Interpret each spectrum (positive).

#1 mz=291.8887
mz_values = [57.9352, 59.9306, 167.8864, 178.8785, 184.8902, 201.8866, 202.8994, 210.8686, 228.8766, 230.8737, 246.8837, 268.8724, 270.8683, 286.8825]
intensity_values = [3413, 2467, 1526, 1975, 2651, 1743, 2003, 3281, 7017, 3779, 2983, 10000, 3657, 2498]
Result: Reads as inorganic or metal-containing ion. RT 8.3 min.

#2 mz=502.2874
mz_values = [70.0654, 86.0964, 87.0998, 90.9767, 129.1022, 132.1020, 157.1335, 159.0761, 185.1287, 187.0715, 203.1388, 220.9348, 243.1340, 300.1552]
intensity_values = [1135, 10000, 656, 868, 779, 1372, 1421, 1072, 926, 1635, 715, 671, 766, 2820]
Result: Best ion formula, uncertain: C22H40N5O8+. RT 2.5 min.
Assigned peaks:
70.0654 = C4H8N+
86.0964 = C5H12N+
129.1022 = C6H13N2O+
132.1020 = C6H14NO2+
157.1335 = C8H17N2O+
159.0761 = C6H11N2O3+
185.1287 = C9H17N2O2+
187.0715 = C7H11N2O4+
203.1388 = C9H19N2O3+
243.1340 = C11H19N2O4+
300.1552 = C13H22N3O5+

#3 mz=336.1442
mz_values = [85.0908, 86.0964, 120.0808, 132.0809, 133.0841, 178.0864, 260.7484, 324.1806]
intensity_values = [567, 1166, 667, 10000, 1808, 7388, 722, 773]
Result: Formula candidates: C17H22NO6+ (score 0.69, explains 67%). Fragments with one fitting formula: 132.0809 C9H10N+, 120.0808 C8H10N+, 86.0964 C5H12N+. RT 2.3 min.

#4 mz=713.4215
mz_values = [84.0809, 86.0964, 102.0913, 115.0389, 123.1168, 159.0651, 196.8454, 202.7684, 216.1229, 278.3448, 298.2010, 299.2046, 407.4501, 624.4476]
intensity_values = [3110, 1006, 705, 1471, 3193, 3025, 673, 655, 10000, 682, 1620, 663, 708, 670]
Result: Best ion formula, uncertain: C36H61N2O12+. RT 2.9 min.
Assigned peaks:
84.0809 = C5H10N+
86.0964 = C5H12N+
102.0913 = C5H12NO+
115.0389 = C5H7O3+
123.1168 = C9H15+
159.0651 = C7H11O4+
216.1229 = C10H18NO4+
298.2010 = C16H28NO4+

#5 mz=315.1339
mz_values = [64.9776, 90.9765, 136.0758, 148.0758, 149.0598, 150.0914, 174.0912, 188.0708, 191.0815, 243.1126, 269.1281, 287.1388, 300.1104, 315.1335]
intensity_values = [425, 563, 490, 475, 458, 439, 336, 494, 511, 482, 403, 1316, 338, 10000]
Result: Ion C17H19N2O4+, likely [M+H]+ of C17H18N2O4; structure open. RT 3.9 min.
Assigned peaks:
136.0758 = C8H10NO+
148.0758 = C9H10NO+
149.0598 = C9H9O2+
150.0914 = C9H12NO+
174.0912 = C11H12NO+
188.0708 = C11H10NO2+
191.0815 = C10H11N2O2+
243.1126 = C14H15N2O2+
269.1281 = C16H17N2O2+
287.1388 = C16H19N2O3+
300.1104 = C16H16N2O4+•
315.1335 = C17H19N2O4+ (precursor)

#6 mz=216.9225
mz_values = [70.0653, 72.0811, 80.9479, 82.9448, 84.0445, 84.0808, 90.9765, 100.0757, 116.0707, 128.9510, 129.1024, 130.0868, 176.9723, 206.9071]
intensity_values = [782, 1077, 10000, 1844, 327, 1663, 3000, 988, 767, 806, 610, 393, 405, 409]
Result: Reads as inorganic or metal-containing ion. RT 0.3 min.

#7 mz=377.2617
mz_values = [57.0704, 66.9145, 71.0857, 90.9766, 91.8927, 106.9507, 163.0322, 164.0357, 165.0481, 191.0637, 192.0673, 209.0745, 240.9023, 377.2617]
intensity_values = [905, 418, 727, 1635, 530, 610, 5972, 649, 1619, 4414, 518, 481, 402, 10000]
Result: Formula candidates: C22H37N2OS+ (score 0.41, explains 56%). Fragments with one fitting formula: 71.0857 C5H11+, 57.0704 C4H9+. RT 6.0 min.

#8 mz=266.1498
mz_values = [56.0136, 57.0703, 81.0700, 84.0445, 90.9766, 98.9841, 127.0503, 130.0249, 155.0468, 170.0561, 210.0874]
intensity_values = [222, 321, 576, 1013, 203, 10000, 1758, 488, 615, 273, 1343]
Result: Mass differences fit C4H8 to 210.0874. Fragments with one fitting formula: 127.0503 C5H7N2O2+, 84.0445 C4H6NO+, 81.0700 C6H9+. RT 5.3 min.

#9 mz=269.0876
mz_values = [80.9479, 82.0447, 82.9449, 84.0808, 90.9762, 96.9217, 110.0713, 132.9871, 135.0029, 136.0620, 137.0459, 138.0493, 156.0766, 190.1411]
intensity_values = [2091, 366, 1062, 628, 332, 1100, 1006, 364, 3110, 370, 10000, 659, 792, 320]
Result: Tentatively Inosine, O=c1nc[nH]c2c1ncn2C1OC(CO)C(O)C1O (C10H12N4O5, [M+H]+). Class: Purine nucleosides. RT 0.3 min.
Candidates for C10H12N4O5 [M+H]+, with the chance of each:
Inosine, O=c1nc[nH]c2c1ncn2C1OC(CO)C(O)C1O (62%)
Allopurinol riboside, OCC1OC(n2ncc3c(O)ncnc32)C(O)C1O (9%)
other (29%)
Assigned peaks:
84.0808 = C5H10N+
110.0713 = C5H8N3+
135.0029 = C2H3N2O5+
137.0459 = C5H5N4O+
156.0766 = C6H10N3O2+

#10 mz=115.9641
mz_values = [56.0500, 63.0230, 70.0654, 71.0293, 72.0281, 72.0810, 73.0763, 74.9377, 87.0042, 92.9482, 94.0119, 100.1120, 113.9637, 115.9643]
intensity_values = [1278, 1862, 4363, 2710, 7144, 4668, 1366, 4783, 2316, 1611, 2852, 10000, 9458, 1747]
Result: Unassigned. RT 8.3 min.

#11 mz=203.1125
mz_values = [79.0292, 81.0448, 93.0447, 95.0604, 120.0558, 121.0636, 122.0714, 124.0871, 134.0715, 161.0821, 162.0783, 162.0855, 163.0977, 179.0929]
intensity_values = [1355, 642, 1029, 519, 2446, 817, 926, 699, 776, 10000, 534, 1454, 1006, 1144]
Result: Composition C10H12N5+; not identified further. The selected precursor is its M+1 isotope peak. RT 8.2 min.

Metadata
Sample origin: Mus sp.
MS platform: Q Exactive
This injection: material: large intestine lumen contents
Title: Mice GI lumen contents
